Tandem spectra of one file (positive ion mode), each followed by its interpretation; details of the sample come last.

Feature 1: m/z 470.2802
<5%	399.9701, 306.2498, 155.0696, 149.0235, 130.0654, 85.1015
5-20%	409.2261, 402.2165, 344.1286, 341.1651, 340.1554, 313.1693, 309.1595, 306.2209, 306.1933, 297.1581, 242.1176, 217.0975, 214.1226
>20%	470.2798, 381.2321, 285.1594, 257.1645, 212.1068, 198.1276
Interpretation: Tentative composition C30H36N3O2+. It comes off at 6.6 min.
Peak formulas, by exact mass: 85.1015 C6H13+; 198.1276 C14H16N+; 212.1068 C14H14NO+; 214.1226 C14H16NO+; 217.0975 C12H13N2O2+; 242.1176 C15H16NO2+; 257.1645 C16H21N2O+; 285.1594 C17H21N2O2+; 306.2209 C22H28N+; 309.1595 C19H21N2O2+; 313.1693 C22H21N2+; 341.1651 C23H21N2O+; 381.2321 C27H29N2+; 402.2165 C25H28N3O2+; 470.2798 C30H36N3O2+ (precursor)

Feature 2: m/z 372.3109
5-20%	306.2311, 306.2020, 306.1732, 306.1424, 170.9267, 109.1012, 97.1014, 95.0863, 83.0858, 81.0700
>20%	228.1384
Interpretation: Tentative composition C21H42NO4+. Much of the strong signal is not assigned to this ion. It comes off at 6.8 min.

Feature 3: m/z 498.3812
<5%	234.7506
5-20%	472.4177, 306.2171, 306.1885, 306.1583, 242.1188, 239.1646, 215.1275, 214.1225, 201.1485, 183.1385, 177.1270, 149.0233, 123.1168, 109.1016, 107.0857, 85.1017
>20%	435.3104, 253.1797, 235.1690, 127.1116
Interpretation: Small ions: 123.1168 C9H15+, 109.1016 C8H13+, 107.0857 C8H11+, 85.1017 C6H13+. Formula candidates: C28H52NO6+ (84% of fragment height). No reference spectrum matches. It comes off at 7.0 min.

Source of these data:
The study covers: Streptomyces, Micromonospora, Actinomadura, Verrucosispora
MS platform: Q Exactive
Preparation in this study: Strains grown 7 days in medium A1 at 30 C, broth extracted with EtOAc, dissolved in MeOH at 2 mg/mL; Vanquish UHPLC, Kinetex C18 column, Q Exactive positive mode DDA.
Sample: method: Q Exactive, C18, positive mode; extract: ethyl acetate; time: 7 days; material: bacterial culture crude extract; medium: medium A1; strain: PTE-081
Project: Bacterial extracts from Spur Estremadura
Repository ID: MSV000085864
